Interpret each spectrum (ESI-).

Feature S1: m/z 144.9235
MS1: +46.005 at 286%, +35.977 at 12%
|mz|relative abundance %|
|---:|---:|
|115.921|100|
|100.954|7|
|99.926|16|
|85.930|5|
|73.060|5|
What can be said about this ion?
Reads as inorganic or metal-containing ion. RT 3.7 min. Energy setting: 57.

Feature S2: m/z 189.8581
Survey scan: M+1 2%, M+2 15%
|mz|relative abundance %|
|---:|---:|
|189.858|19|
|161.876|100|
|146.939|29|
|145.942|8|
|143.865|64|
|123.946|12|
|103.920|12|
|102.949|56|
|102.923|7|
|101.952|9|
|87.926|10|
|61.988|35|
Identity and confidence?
Reads as inorganic or metal-containing ion. RT 3.7 min. Energy setting: 57.

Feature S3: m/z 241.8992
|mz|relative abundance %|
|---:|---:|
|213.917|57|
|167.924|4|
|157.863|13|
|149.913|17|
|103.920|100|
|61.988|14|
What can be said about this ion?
Reads as inorganic or metal-containing ion. RT 3.7 min. Energy setting: 57.

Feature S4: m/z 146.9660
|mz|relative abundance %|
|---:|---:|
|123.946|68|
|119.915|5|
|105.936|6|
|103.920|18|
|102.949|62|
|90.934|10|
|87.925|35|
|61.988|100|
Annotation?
Reads as inorganic or metal-containing ion. The spectrum may be mixed. RT 3.8 min. Energy setting: 57.

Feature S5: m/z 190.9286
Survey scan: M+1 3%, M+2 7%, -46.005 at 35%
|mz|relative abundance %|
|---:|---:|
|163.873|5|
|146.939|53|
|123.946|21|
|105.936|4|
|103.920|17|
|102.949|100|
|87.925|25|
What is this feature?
Reads as inorganic or metal-containing ion. RT 3.8 min. Energy setting: 57.

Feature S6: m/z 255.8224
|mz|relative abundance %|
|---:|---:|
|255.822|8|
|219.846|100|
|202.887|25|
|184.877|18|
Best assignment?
Reads as inorganic or metal-containing ion. RT 3.8 min. Energy setting: 57.

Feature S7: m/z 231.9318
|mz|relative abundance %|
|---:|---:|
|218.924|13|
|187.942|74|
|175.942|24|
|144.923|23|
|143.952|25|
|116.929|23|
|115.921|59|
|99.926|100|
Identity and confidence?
Reads as inorganic or metal-containing ion. RT 3.8 min. Energy setting: 57.

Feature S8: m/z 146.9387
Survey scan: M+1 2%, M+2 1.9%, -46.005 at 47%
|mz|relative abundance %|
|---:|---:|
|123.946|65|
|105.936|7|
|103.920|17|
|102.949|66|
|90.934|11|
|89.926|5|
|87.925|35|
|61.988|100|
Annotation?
Reads as inorganic or metal-containing ion. RT 3.8 min. Energy setting: 57.

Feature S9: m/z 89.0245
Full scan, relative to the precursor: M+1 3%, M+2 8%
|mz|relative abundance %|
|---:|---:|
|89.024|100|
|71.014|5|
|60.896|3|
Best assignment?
Tentative composition C3H5O3-. RT 3.8 min. Energy setting: 57.
Structure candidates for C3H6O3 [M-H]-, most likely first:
  Dihydroxyacetone, O=C(CO)CO, p=0.15
  Lactic acid, CC(O)C(=O)O, p=0.09
  3,3-dihydroxypropanal, O=CCC(O)O, p=0.04
  other, p=0.72
Peak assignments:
  71.014 C3H3O2- (loss of H2O)
  89.024 precursor

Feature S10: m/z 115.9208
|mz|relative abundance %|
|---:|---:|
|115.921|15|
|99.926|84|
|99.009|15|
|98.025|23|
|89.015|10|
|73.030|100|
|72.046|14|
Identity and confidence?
Unassigned. RT 3.8 min. Energy setting: 57.

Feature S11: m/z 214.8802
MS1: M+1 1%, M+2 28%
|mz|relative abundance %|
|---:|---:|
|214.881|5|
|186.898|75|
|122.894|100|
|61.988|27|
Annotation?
Reads as inorganic or metal-containing ion. RT 3.8 min. Energy setting: 57.

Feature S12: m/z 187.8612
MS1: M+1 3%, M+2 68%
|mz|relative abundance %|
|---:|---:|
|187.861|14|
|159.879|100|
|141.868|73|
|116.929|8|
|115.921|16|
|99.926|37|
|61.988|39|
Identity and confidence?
Reads as inorganic or metal-containing ion. RT 3.8 min. Energy setting: 57.

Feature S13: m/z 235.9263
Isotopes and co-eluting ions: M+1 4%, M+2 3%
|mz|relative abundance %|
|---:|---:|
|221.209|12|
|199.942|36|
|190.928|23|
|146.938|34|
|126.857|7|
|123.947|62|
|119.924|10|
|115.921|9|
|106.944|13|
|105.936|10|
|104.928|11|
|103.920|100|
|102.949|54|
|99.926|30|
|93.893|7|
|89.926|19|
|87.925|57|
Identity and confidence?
Reads as inorganic or metal-containing ion. RT 3.8 min. Energy setting: 57.

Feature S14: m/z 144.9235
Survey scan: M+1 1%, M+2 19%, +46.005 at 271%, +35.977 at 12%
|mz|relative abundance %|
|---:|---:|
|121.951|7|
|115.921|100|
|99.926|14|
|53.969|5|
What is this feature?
Reads as inorganic or metal-containing ion. RT 3.8 min. Energy setting: 57.

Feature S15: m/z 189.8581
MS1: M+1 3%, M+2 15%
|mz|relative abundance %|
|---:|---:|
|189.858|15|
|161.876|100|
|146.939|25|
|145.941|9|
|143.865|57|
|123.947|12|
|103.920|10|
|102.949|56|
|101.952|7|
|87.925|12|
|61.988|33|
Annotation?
Reads as inorganic or metal-containing ion. RT 3.8 min. Energy setting: 57.

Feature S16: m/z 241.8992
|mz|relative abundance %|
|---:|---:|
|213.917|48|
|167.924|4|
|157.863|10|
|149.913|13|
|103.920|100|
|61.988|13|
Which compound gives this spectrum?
Reads as inorganic or metal-containing ion. RT 3.8 min. Energy setting: 57.

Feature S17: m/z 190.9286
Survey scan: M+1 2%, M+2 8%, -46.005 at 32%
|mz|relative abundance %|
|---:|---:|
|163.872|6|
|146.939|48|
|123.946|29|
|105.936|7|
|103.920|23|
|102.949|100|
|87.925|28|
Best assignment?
Reads as inorganic or metal-containing ion. RT 3.8 min. Energy setting: 57.

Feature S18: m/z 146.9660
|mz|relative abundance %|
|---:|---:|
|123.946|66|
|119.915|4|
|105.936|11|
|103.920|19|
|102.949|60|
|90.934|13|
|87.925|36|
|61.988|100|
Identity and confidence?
Reads as inorganic or metal-containing ion. The spectrum may be mixed. RT 3.8 min. Energy setting: 57.

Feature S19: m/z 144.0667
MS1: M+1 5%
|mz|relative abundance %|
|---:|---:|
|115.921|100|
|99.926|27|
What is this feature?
Composition C6H10NO3-; not identified further. This scan alone may not settle the call. Much of the strong signal is not assigned to this ion. RT 3.9 min. Energy setting: 57.

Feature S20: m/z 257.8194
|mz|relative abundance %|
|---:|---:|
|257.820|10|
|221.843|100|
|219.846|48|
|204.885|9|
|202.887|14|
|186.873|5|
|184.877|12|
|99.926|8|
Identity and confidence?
Reads as inorganic or metal-containing ion. RT 3.9 min. Energy setting: 57.

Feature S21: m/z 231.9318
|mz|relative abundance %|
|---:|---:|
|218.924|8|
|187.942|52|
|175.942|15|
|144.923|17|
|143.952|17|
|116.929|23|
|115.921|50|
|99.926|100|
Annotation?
Reads as inorganic or metal-containing ion. RT 3.9 min. Energy setting: 57.

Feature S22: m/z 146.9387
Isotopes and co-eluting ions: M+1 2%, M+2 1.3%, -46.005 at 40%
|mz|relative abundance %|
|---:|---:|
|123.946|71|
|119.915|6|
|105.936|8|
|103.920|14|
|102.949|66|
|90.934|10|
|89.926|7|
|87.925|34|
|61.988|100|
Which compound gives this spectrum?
Reads as inorganic or metal-containing ion. RT 3.9 min. Energy setting: 57.

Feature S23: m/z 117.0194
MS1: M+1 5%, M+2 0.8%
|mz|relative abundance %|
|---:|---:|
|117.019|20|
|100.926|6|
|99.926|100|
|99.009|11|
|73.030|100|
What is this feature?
[M-H]- of C4H6O4, probably Succinic acid, O=C(O)CCC(=O)O. RT 3.9 min. Energy setting: 57.
Structure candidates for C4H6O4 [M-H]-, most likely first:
  Succinic acid, O=C(O)CCC(=O)O, p=0.75
  other, p=0.25
Peak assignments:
  73.030 C3H5O2- (loss of CO2)
  99.009 C4H3O3- (loss of H2O)
  117.019 precursor

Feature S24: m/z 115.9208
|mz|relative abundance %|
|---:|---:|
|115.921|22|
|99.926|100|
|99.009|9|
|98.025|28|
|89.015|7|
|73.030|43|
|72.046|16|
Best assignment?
Unknown. RT 3.9 min. Energy setting: 57.

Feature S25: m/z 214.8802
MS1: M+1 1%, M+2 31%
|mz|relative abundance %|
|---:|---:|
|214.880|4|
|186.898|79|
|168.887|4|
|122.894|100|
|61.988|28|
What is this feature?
Reads as inorganic or metal-containing ion. RT 3.9 min. Energy setting: 57.

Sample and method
Species named by the depositors: Eggerthella lenta
Acquired on: Thermo Q Exactive HF hybrid Orbitrap
Run details: sample: HR_c_TP3i_3; time: 44; chromatography: HILIC; ACQUITY UPLC BEH Amide (150 x 2.1mm,1.7um); strain: c; time point: TP3; arg group: HR
Study: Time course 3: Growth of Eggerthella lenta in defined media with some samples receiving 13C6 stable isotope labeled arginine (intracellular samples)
